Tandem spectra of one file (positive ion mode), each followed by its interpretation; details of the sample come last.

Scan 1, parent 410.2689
'95.0856','6.93' [C7H11+];
'97.0659','5.76' [C6H9O+];
'98.0973','5.12' [C6H12N+];
'119.0494','5.63' [C8H7O+];
'123.0405','6.15';
'131.0740','6.15';
'175.0281','6.54';
'221.1146','5.12';
'237.1103','5.89';
'238.2547','100.00' [C16H32N+];
'239.2571','16.19';
'256.2634','16.71' [C16H34NO+];
'257.2678','8.48';
'392.2556','12.05' [C19H39NO5P+]
Annotation?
C19H41NO6P+; most likely C19H40NO6P as [M+H]+. No structure assigned. Observed at 5.9 min.

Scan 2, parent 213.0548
'91.0556','11.05';
'95.0848','7.17';
'115.0547','52.44' [C9H7+];
'116.0578','9.87';
'119.0856','5.73';
'123.0807','6.51';
'128.0633','9.28';
'139.0075','5.40';
'139.0559','22.30' [C11H7+];
'140.0586','6.71';
'141.0713','100.00' [C11H9+];
'142.0739','9.80';
'157.0669','19.47' [C11H9O+];
'168.0583','9.61';
'169.0657','29.08' [C12H9O+];
'213.0535','45.39' [C13H9O3+ (precursor)]
Annotation?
Likely urolithin B, O=c1oc2cc(O)ccc2c2ccccc12 (C13H8O3, [M+H]+). Observed at 4.6 min.
Structure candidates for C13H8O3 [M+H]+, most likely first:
urolithin B, O=c1oc2cc(O)ccc2c2ccccc12 (83%)
4-hydroxybenzo[c]chromen-6-one, O=c1oc2c(O)cccc2c2ccccc12 (4%)
not listed (13%)

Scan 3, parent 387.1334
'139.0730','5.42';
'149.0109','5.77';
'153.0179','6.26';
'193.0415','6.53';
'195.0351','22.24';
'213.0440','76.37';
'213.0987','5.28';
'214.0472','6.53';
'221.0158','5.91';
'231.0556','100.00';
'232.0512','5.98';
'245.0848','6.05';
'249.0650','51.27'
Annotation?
Formula candidates: C15H23N4O6S+, score 0.09. Observed at 3.1 min.

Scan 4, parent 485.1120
'97.0651','10.67' [C6H9O+];
'105.0750','9.90' [C5H13S+];
'123.0429','27.64';
'137.0578','19.67';
'163.0745','11.57';
'181.0834','36.89';
'209.0782','18.13';
'223.0987','10.28';
'225.0587','10.03';
'237.1124','14.90';
'239.1235','12.47';
'281.1324','10.28';
'293.1723','9.90';
'295.1549','20.69';
'311.1565','14.01';
'353.1967','12.47';
'483.2541','18.13';
'485.1111','100.00' [C23H21F3N2NaO3S+ (precursor)]
Which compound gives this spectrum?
Tentative composition C23H21F3N2NaO3S+. This ion alone may not settle the call. Observed at 7.6 min.

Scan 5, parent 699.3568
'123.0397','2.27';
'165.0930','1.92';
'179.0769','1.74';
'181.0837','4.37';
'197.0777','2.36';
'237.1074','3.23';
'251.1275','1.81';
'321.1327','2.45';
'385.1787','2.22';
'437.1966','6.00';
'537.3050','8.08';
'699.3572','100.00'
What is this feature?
Precursor loses C6H10O5 to 537.3050. Observed at 5.9 min.

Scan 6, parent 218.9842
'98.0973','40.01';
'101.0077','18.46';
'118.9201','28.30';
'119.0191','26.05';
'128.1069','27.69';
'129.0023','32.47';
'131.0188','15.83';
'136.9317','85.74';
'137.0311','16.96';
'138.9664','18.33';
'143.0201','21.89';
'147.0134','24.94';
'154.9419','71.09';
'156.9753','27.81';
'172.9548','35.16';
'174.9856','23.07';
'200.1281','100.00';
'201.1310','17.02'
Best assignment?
Unknown. Observed at 0.2 min.

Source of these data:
Species: Rhinoceros unicornis
Instrument: maXis
Preparation in this study: Fecal samples extracted with standard methanol extraction; Bruker maXis Impact QTOF, C18 reversed-phase UHPLC, positive polarity LC-MS/MS.
Study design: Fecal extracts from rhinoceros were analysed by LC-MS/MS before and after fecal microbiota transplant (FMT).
This injection: method: maXis C18 UHPLC positive; material: feces; extract: methanol
Dataset: SD Zoo - Rhino FMT - Maxis
Keywords: Rhino, fecal
